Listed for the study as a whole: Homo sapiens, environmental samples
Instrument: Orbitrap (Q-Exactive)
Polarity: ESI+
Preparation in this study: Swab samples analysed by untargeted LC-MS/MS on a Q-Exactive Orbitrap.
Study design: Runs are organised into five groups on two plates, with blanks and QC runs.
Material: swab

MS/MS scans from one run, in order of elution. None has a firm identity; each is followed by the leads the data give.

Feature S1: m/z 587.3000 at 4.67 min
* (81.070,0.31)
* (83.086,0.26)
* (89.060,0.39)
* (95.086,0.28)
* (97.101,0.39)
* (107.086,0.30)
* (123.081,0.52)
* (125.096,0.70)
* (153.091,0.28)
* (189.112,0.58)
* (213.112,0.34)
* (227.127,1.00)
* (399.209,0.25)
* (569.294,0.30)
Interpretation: Low-mass fragments fit 125.096 C8H13O+, 123.081 C8H11O+, 107.086 C8H11+, 97.101 C7H13+, 95.086 C7H11+, 89.060 C4H9O2+, 83.086 C6H11+, 81.070 C6H9+. Often a marker: 89.060 (polyethylene glycol unit); isomers are possible.

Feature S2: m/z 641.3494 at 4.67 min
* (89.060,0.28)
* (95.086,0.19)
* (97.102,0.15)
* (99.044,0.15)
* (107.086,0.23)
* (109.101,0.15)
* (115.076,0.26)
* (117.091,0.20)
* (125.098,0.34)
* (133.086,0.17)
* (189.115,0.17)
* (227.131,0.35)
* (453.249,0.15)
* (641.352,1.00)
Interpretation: Best ion formula, uncertain: C31H54NaO12+. Another ion of the same compound would help confirm this. Estimated probability 0.87.

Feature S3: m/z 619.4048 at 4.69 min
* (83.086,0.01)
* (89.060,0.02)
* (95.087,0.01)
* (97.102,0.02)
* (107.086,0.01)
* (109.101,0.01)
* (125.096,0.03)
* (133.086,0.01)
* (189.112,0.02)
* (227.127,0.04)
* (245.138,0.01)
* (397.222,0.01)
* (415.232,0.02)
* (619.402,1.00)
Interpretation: Ion C30H60NaO11+, likely [M+Na]+ of C30H60O11; structure open. Likely class: Organooxygen compounds. Another ion of the same compound would help confirm this. Estimated probability 0.87.
